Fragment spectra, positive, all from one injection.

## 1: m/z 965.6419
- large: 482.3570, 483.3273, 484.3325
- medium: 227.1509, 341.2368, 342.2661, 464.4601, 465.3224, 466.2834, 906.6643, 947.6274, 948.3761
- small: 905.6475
Tentative composition C46H97N2O14P2+. What was isolated is the M+2 isotope of that ion. Confidence 0.60. Retention 1423 s.

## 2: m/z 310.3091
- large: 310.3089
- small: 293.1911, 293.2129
Composition C20H40NO+; not identified further. A better scan would help confirm this. Retention 1427 s.

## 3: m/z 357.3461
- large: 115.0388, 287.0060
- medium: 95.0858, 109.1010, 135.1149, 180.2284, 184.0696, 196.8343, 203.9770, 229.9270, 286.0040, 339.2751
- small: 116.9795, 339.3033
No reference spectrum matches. No confident formula. Fragments with one fitting formula: 115.0388 C5H7O3+, 109.1010 C8H13+, 95.0858 C7H11+. Retention 1431 s.

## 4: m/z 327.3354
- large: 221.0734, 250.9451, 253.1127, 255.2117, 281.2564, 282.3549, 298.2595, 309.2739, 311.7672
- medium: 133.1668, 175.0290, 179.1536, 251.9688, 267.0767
Tentative composition C20H43N2O+. A better scan would help confirm this. Some main peaks are unassigned, so the spectrum may be mixed. Retention 1433 s.

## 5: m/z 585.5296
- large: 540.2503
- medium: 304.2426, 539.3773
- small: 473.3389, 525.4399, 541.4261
Composition C36H70N2NaO2+; not identified further. Another ion of the same compound would help confirm this. Some main peaks are unassigned, so the spectrum may be mixed. Retention 1437 s.

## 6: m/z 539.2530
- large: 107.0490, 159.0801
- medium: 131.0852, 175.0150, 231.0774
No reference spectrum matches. Formula candidates: C31H40O6P+ (score 0.49, explains 100%). Fragments with one fitting formula: 131.0852 C10H11+, 107.0490 C7H7O+. Retention 1437 s.

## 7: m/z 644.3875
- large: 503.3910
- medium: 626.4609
Tentative composition C33H59NO9P+. A better scan would help confirm this. Retention 1444 s.

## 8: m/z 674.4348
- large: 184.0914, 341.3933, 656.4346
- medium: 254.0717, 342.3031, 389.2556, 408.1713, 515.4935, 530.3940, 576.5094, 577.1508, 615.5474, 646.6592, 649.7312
Tentative composition C37H60N3O8+. Retention 1449 s.

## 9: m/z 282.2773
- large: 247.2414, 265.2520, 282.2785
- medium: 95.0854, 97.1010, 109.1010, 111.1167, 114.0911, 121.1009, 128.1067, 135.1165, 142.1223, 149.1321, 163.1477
Tentatively the lipid FA 18:1 amide (C18H35NO, [M+H]+). Confidence 0.53. Retention 1457 s.
Assigned peaks: 95.0854: C7H11+; 97.1010: C7H13+; 109.1010: C8H13+; 111.1167: C8H15+; 114.0911: C6H12NO+; 121.1009: C9H13+; 128.1067: C7H14NO+; 135.1165: C10H15+; 142.1223: C8H16NO+; 149.1321: C11H17+; 247.2414: C18H31+ loss of H2O + NH3; 265.2520: C18H33O+ loss of NH3; 282.2785: precursor

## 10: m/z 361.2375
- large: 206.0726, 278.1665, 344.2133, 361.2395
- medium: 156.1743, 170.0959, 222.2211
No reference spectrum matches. Formula candidates: C22H34ClN2+ (score 0.47, explains 98%). Fragments with one fitting formula: 170.0959 C12H12N+, 156.1743 C10H22N+. Retention 1459 s.

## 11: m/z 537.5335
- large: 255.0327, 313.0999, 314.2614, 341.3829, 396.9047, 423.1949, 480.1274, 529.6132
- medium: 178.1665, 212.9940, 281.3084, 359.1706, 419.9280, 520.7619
Reads as siloxane background ion. A better scan would help confirm this. Confidence 0.93. Retention 1463 s.

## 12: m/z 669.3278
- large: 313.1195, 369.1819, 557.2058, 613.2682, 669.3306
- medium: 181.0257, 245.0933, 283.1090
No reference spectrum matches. Formula candidates: C34H55O9P2+ (score 0.15, explains 100%). Neutral losses: C4H8 to 613.2682. Retention 1474 s.

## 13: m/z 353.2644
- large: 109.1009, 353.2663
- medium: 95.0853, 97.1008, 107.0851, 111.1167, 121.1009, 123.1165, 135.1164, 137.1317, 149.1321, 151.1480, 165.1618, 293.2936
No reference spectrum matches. No confident formula. Fragments with one fitting formula: 151.1480 C11H19+, 149.1321 C11H17+, 137.1317 C10H17+, 135.1164 C10H15+, 123.1165 C9H15+, 121.1009 C9H13+, 111.1167 C8H15+, 109.1009 C8H13+, 107.0851 C8H11+, 97.1008 C7H13+, 95.0853 C7H11+. Retention 1477 s.

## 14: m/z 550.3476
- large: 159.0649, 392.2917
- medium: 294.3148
Tentatively CCCCCCCCCCCCC=COCC(COP(=O)(O)OCCNC(=O)CCCCC)OC(C)=O or a related isomer (C27H52NO8P, [M+H]+). Class: Glycerophospholipids. Confidence 0.51. Retention 1488 s.
Assigned peaks: 159.0649: C7H11O4+; 294.3148: C20H40N+; 392.2917: C20H43NO4P+

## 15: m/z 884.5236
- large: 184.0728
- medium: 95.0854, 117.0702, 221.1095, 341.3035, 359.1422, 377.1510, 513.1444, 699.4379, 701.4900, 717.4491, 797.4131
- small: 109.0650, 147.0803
Tentative composition C46H79NO13P+. Confidence 0.50. Retention 1492 s.
Assigned peaks: 95.0854: C7H11+; 109.0650: C7H9O+; 117.0702: C9H9+; 147.0803: C10H11O+; 184.0728: C5H15NO4P+; 341.3035: C21H41O3+; 359.1422: C27H19O+; 377.1510: C20H26O5P+; 701.4900: C42H70O6P+; 717.4491: C41H66O8P+

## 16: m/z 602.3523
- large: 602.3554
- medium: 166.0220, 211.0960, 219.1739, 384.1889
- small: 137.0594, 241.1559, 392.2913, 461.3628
[M+Na]+ of C34H49N3O5, probably Cn1c(=O)n(Cc2cc(C(C)(C)C)c(O)c(C(C)(C)C)c2)c(=O)n(Cc2cc(C(C)(C)C)c(O)c(C(C)(C)C)c2)c1=O. Class: Benzene and substituted derivatives. Confidence 0.77. Retention 1500 s.
Ranked candidates for C34H49N3O5 [M+Na]+: Cn1c(=O)n(Cc2cc(C(C)(C)C)c(O)c(C(C)(C)C)c2)c(=O)n(Cc2cc(C(C)(C)C)c(O)c(C(C)(C)C)c2)c1=O (77%); none of these (23%)
Assigned peaks: 137.0594: C8H9O2+; 166.0220: C4H5N3NaO3+; 211.0960: C11H15O4+; 219.1739: C15H23O+; 241.1559: C15H22NaO+; 384.1889: C19H27N3NaO4+; 602.3554: precursor

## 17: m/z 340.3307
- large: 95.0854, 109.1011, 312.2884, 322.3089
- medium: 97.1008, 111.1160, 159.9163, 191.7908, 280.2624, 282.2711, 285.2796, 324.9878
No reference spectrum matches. No confident formula. Fragments with one fitting formula: 111.1160 C8H15+, 109.1011 C8H13+, 97.1008 C7H13+, 95.0854 C7H11+. Retention 1500 s.

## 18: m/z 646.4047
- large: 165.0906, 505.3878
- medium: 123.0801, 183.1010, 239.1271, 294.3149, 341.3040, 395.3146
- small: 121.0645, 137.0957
Tentative composition C33H61NO9P+. Confidence 0.77. Retention 1503 s.
Assigned peaks: 121.0645: C8H9O+; 123.0801: C8H11O+; 137.0957: C9H13O+; 165.0906: C10H13O2+; 183.1010: C10H15O3+; 239.1271: C13H19O4+; 294.3149: C20H40N+; 341.3040: C21H41O3+; 395.3146: C24H43O4+; 505.3878: C31H53O5+

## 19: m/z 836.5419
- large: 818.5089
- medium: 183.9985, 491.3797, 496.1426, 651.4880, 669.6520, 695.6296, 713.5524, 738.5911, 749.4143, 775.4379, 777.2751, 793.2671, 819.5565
Composition C46H79NO10P+; not identified further. A better scan would help confirm this. Retention 1507 s.

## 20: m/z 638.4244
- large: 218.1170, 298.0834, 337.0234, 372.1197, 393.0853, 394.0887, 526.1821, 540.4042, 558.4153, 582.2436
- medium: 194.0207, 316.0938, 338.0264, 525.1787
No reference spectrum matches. No confident formula. Retention 1519 s.

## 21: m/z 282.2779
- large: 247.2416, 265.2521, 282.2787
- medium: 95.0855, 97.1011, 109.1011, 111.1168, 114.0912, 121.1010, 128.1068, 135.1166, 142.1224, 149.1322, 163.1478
Tentatively the lipid FA 18:1 amide (C18H35NO, [M+H]+). Confidence 0.50. Retention 1522 s.
Assigned peaks: 95.0855: C7H11+; 97.1011: C7H13+; 109.1011: C8H13+; 111.1168: C8H15+; 114.0912: C6H12NO+; 121.1010: C9H13+; 128.1068: C7H14NO+; 135.1166: C10H15+; 142.1224: C8H16NO+; 149.1322: C11H17+; 247.2416: C18H31+ loss of H2O + NH3; 265.2521: C18H33O+ loss of NH3; 282.2787: precursor

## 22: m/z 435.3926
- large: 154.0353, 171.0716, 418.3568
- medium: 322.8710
Tentative composition C27H51N2O2+. A better scan would help confirm this. Some main peaks are unassigned, so the spectrum may be mixed. Retention 1524 s.

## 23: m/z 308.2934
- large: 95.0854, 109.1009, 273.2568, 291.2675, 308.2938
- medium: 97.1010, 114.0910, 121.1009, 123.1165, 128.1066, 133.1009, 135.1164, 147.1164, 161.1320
Likely the lipid FA 20:2 amide (C20H37NO, [M+H]+). Confidence 0.88. Retention 1524 s.
Assigned peaks: 95.0854: C7H11+; 97.1010: C7H13+; 109.1009: C8H13+; 114.0910: C6H12NO+; 121.1009: C9H13+; 123.1165: C9H15+; 128.1066: C7H14NO+; 133.1009: C10H13+; 135.1164: C10H15+; 147.1164: C11H15+; 161.1320: C12H17+; 273.2568: C20H33+ loss of H2O + NH3; 291.2675: C20H35O+ loss of NH3; 308.2938: precursor

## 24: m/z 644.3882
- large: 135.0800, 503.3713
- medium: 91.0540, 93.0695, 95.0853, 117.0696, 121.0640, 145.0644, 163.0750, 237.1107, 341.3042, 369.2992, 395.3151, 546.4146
Tentative composition C33H59NO9P+. Class: Glycerophospholipids. Confidence 0.88. Retention 1531 s.
Assigned peaks: 91.0540: C7H7+; 93.0695: C7H9+; 95.0853: C7H11+; 117.0696: C9H9+; 121.0640: C8H9O+; 135.0800: C9H11O+; 145.0644: C10H9O+; 163.0750: C10H11O2+; 237.1107: C13H17O4+; 341.3042: C21H41O3+; 369.2992: C22H41O4+; 395.3151: C24H43O4+; 503.3713: C31H51O5+; 546.4146: C33H56NO5+ loss of H3PO4

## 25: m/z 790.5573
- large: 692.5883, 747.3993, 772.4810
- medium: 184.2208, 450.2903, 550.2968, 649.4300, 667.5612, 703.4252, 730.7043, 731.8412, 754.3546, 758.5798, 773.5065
Tentative composition C42H81NO10P+. A better scan would help confirm this. Retention 1534 s.

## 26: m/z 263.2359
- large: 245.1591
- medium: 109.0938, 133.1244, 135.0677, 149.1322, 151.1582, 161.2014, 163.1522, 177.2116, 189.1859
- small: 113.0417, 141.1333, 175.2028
Composition C18H31O+; not identified further. A better scan would help confirm this. Some main peaks are unassigned, so the spectrum may be mixed. Retention 1546 s.

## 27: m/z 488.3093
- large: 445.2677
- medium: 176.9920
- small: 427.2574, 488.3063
Likely the lipid LPE O-18:1 (C23H48NO6P, [M+Na]+). Confidence 0.72. Retention 1552 s.
Assigned peaks: 176.9920: C3H7NaO5P+; 427.2574: C21H41NaO5P+ loss of C2H7NO; 445.2677: C21H43NaO6P+ loss of C2H5N; 488.3063: precursor

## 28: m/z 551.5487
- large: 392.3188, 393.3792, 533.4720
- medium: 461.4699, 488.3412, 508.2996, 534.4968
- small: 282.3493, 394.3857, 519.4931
Tentative composition C35H71N2O2+. A better scan would help confirm this. Some main peaks are unassigned, so the spectrum may be mixed. Retention 1558 s.

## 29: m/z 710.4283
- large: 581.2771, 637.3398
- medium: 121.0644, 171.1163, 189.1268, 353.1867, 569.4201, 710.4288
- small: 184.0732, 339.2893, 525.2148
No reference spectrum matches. No confident formula. Fragments with one fitting formula: 171.1163 C13H15+, 121.0644 C8H9O+. Retention 1565 s.

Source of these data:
Organism: Mus musculus
Instrument: LTQ Orbitrap Velos
Time: 6 days
Extract: MPLEx chloroform/methanol, lipid phase
Material: brain cortex
Treatment: West Nile virus E218A mutant
Strain: C57BL/6J
Method: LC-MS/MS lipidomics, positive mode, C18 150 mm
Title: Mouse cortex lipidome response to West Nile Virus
